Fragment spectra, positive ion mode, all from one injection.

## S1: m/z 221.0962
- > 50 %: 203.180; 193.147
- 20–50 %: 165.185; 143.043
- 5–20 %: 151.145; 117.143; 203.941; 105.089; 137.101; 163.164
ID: Composition C16H13O+; not identified further. This scan alone may not settle the call. Some main peaks are unassigned, so the spectrum may be mixed. Elutes at 16.0 min.

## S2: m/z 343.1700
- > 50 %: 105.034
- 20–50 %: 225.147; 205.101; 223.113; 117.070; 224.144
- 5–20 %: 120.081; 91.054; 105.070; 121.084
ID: By mass alone: 120.081 C8H10N+, 117.070 C9H9+, 105.070 C8H9+, 91.054 C7H7+. Often a marker: 120.081 (phenylalanine immonium), 91.054 (benzyl or tropylium); isomers are possible. Elutes at 16.0 min.

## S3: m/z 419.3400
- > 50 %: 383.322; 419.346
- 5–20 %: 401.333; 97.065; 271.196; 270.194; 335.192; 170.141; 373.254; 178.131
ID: By mass alone: 97.065 C6H9O+. Elutes at 16.1 min.

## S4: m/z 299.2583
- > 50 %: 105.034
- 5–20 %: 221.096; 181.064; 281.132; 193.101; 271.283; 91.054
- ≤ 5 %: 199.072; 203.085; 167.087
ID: Composition C18H35O3+; not identified further. This ion alone may not settle the call. Elutes at 16.2 min.

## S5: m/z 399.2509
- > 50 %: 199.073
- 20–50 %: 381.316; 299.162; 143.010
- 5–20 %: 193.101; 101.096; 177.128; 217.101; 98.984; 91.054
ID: [M+H]+ of C18H39O7P, probably Tri(butoxyethyl)phosphate, CCCCOCCOP(=O)(OCCOCCCC)OCCOCCCC. Elutes at 16.2 min.
Annotated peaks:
  91.054 C7H7+
  98.984 H4O4P+
  101.096 C6H13O+
  143.010 C2H8O5P+
  177.128 C12H17O+
  199.073 C6H16O5P+
  299.162 C12H28O6P+
Candidates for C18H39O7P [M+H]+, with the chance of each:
  Tri(butoxyethyl)phosphate, CCCCOCCOP(=O)(OCCOCCCC)OCCOCCCC 81%
  tris[2-(2-methylpropoxy)ethyl] phosphate, CC(C)COCCOP(=O)(OCCOCC(C)C)OCCOCC(C)C 4%
  tris[1-(2-methylpropoxy)ethyl] phosphate, CC(C)COC(C)OP(=O)(OC(C)OCC(C)C)OC(C)OCC(C)C 4%
  other 11%

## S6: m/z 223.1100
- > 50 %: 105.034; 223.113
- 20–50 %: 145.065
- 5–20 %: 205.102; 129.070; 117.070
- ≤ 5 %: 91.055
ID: C16H15O+; most likely C16H14O as [M+H]+. No structure assigned. Elutes at 16.2 min.
Annotated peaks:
  105.034 C7H5O+
  117.070 C9H9+
  129.070 C10H9+ (C6H6O lost)
  145.065 C10H9O+ (C6H6 lost)
  205.102 C16H13+ (H2O lost)
  223.113 C16H15O+ precursor
Candidates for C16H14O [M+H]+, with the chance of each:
  Dypnone, CC(=CC(=O)c1ccccc1)c1ccccc1 7%
  3-(4-methylphenyl)-1-phenylprop-2-en-1-one, Cc1ccc(C=CC(=O)c2ccccc2)cc1 7%
  3-cyclohepta-1,3,6-trien-1-yl-1-phenylprop-2-en-1-one, O=C(C=CC1=CC=CCC=C1)c1ccccc1 7%
  3-cyclohepta-1,4,6-trien-1-yl-1-phenylprop-2-en-1-one, O=C(C=CC1=CCC=CC=C1)c1ccccc1 3%
  other 76%

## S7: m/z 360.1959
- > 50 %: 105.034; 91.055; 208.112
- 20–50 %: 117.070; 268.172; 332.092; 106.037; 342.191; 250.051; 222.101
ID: Tentative composition C24H26NO2+. Elutes at 16.2 min.

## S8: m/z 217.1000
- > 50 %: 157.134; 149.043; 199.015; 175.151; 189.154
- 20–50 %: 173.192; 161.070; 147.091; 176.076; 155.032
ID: By mass alone: 157.134 C8H17N2O+. Elutes at 16.3 min.

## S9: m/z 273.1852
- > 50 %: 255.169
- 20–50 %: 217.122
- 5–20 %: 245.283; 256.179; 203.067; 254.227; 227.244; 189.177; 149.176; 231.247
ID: Composition C18H25O2+; not identified further. This scan alone may not settle the call. Some main peaks are unassigned, so the spectrum may be mixed. Elutes at 16.4 min.

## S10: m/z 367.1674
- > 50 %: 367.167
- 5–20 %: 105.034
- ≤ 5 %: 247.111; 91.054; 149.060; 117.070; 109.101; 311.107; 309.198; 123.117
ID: Tentative composition C21H23N2O4+. Elutes at 16.5 min.
Annotated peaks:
  91.054 C7H7+
  105.034 C7H5O+
  109.101 C8H13+
  117.070 C9H9+
  123.117 C9H15+
  149.060 C9H9O2+
  247.111 C18H15O+
  367.167 C21H23N2O4+ precursor

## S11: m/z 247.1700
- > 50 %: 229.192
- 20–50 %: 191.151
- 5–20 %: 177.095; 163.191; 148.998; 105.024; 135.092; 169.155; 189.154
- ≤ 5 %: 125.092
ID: Composition C16H23O2+; not identified further. This scan alone may not settle the call. Some main peaks are unassigned, so the spectrum may be mixed. Elutes at 16.5 min.

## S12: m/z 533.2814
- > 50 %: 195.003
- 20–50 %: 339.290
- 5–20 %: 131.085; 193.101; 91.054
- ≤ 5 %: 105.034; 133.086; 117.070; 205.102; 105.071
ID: By mass alone: 131.085 C10H11+, 91.054 C7H7+. Elutes at 16.5 min.

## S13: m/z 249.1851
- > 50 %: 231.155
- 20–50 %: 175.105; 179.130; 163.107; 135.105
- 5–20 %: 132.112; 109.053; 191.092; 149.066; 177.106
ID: Composition C16H25O2+; not identified further. This scan alone may not settle the call. Some main peaks are unassigned, so the spectrum may be mixed. Elutes at 16.6 min.

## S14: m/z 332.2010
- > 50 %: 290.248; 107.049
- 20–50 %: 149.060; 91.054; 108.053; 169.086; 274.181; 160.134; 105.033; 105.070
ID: By mass alone: 160.134 C8H18NO2+, 107.049 C7H7O+, 105.070 C8H9+, 91.054 C7H7+. Often a marker: 91.054 (benzyl or tropylium); isomers are possible. Elutes at 16.6 min.

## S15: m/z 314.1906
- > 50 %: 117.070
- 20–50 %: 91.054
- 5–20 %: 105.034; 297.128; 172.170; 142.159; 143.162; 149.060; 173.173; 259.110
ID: Tentative composition C23H24N+. Elutes at 16.7 min.
Annotated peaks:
  91.054 C7H7+
  117.070 C9H9+

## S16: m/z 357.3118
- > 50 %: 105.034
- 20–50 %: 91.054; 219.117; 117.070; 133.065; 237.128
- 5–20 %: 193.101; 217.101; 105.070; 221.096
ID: By mass alone: 117.070 C9H9+, 105.070 C8H9+, 91.054 C7H7+. Often a marker: 91.054 (benzyl or tropylium); isomers are possible. Elutes at 16.7 min.

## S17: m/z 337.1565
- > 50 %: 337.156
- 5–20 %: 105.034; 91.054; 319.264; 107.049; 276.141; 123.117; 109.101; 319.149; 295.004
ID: By mass alone: 123.117 C9H15+, 109.101 C8H13+, 107.049 C7H7O+, 91.054 C7H7+. Often a marker: 91.054 (benzyl or tropylium); isomers are possible. Elutes at 16.8 min.

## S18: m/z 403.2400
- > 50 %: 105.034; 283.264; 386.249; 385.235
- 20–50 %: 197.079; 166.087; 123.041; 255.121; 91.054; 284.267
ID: By mass alone: 91.054 C7H7+. Often a marker: 91.054 (benzyl or tropylium); isomers are possible. Elutes at 16.8 min.

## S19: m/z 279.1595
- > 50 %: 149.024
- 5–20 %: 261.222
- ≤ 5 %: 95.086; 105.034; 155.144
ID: C16H23O4+; most likely C16H22O4 as [M+H]+. No structure assigned. Class: Benzene and substituted derivatives. Elutes at 16.8 min.
Annotated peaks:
  95.086 C7H11+
  105.034 C7H5O+
  149.024 C8H5O3+
Candidates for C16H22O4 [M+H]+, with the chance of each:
  Dibutyl phthalate, CCCCOC(=O)c1ccccc1C(=O)OCCCC 30%
  Diisobutyl phthalate, CC(C)COC(=O)c1ccccc1C(=O)OCC(C)C 7%
  MEHP, CCCCC(CC)COC(=O)c1ccccc1C(=O)O 5%
  other 58%

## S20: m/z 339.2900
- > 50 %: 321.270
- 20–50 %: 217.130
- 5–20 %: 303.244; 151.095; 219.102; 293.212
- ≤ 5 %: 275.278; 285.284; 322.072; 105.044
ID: Tentative composition C21H39O3+. This scan alone may not settle the call. Some main peaks are unassigned, so the spectrum may be mixed. Elutes at 16.9 min.

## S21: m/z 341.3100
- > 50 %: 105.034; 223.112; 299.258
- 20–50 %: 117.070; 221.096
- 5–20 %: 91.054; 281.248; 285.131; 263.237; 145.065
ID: By mass alone: 117.070 C9H9+, 91.054 C7H7+. Often a marker: 91.054 (benzyl or tropylium); isomers are possible. Elutes at 16.9 min.

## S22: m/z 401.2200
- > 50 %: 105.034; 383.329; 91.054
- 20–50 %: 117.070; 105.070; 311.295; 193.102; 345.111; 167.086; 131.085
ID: By mass alone: 131.085 C10H11+, 117.070 C9H9+, 105.070 C8H9+, 91.054 C7H7+. Often a marker: 91.054 (benzyl or tropylium); isomers are possible. Elutes at 16.9 min.

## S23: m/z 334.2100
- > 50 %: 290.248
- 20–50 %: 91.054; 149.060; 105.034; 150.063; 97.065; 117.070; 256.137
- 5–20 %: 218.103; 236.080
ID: By mass alone: 117.070 C9H9+, 91.054 C7H7+. Often a marker: 91.054 (benzyl or tropylium); isomers are possible. Elutes at 17.0 min.

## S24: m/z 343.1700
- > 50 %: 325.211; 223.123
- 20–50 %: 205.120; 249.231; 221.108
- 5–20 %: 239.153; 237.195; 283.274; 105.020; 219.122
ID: Tentative composition C24H23O2+. This scan alone may not settle the call. Some main peaks are unassigned, so the spectrum may be mixed. Elutes at 17.1 min.

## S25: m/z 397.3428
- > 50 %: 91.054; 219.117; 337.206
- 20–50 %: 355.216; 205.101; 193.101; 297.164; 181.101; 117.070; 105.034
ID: By mass alone: 117.070 C9H9+, 91.054 C7H7+. Often a marker: 91.054 (benzyl or tropylium); isomers are possible. Elutes at 17.2 min.

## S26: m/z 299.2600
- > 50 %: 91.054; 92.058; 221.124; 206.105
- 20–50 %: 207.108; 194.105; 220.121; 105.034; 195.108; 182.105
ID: By mass alone: 91.054 C7H7+. Often a marker: 91.054 (benzyl or tropylium); isomers are possible. Elutes at 17.2 min.

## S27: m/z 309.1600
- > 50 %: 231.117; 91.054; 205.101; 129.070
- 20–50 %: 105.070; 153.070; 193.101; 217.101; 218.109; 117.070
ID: By mass alone: 129.070 C10H9+, 117.070 C9H9+, 105.070 C8H9+, 91.054 C7H7+. Often a marker: 91.054 (benzyl or tropylium); isomers are possible. Elutes at 17.3 min.

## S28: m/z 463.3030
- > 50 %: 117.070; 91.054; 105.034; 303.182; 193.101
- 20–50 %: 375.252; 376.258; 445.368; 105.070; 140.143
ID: By mass alone: 140.143 C9H18N+, 117.070 C9H9+, 105.070 C8H9+, 91.054 C7H7+. Often a marker: 91.054 (benzyl or tropylium); isomers are possible. Elutes at 17.3 min.

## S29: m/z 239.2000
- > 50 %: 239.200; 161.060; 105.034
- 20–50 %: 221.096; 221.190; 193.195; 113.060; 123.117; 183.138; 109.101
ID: Tentative composition C15H27O2+. Elutes at 17.3 min.
Annotated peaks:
  109.101 C8H13+
  113.060 C6H9O2+
  123.117 C9H15+
  183.138 C11H19O2+ (C4H8 lost)
  193.195 C14H25+ (CH2O2 lost)
  221.190 C15H25O+ (H2O lost)
  239.200 C15H27O2+ precursor

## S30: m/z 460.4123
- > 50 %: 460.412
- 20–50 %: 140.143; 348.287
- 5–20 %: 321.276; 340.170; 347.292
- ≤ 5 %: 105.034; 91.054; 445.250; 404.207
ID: By mass alone: 140.143 C9H18N+, 91.054 C7H7+. Elutes at 17.3 min.

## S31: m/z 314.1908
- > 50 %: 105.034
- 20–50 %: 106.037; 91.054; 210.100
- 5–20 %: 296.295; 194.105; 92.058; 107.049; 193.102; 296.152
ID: By mass alone: 107.049 C7H7O+, 91.054 C7H7+. Often a marker: 91.054 (benzyl or tropylium); isomers are possible. Elutes at 17.5 min.

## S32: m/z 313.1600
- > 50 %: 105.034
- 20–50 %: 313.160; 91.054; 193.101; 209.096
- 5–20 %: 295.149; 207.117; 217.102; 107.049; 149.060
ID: C23H21O+; most likely C23H20O as [M+H]+. No structure assigned. Elutes at 17.5 min.
Annotated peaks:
  91.054 C7H7+
  105.034 C7H5O+
  107.049 C7H7O+
  193.101 C15H13+
  207.117 C16H15+
  209.096 C15H13O+
  217.102 C17H13+ (C6H8O lost)
  295.149 C23H19+ (H2O lost)
  313.160 C23H21O+ precursor
Candidates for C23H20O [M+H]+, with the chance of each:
  1,3,5-triphenylpent-2-en-1-one, O=C(C=C(CCc1ccccc1)c1ccccc1)c1ccccc1 18%
  2-benzyl-1,4-diphenylbut-3-en-1-one, O=C(c1ccccc1)C(C=Cc1ccccc1)Cc1ccccc1 8%
  [(2R,3R)-2,3-diphenylcyclobutyl]-phenylmethanone, O=C(c1ccccc1)C1CC(c2ccccc2)C1c1ccccc1 3%
  other 71%

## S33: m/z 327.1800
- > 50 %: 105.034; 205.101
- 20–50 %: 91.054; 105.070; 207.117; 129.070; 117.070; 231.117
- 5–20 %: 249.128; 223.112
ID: Tentative formulas, best first: C17H27O6+ (68% of fragment height). By mass alone: 117.070 C9H9+, 105.070 C8H9+, 91.054 C7H7+. Often a marker: 91.054 (benzyl or tropylium); isomers are possible. Elutes at 17.5 min.

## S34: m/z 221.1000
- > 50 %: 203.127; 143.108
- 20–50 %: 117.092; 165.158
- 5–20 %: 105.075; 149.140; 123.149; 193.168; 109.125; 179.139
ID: Not annotated. Elutes at 17.6 min.

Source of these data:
Source: Homo sapiens
Instrument: LTQ Orbitrap Velos
Preparation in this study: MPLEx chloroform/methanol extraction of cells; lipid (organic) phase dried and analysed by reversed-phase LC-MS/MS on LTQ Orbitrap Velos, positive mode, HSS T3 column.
Sample: material: primary human airway epithelial cells; extract: MPLEx chloroform/methanol, lipid phase; time: 36 h; treatment: mock infection; method: lipidomics, positive mode, LC-MS/MS, LTQ Orbitrap Velos
Project: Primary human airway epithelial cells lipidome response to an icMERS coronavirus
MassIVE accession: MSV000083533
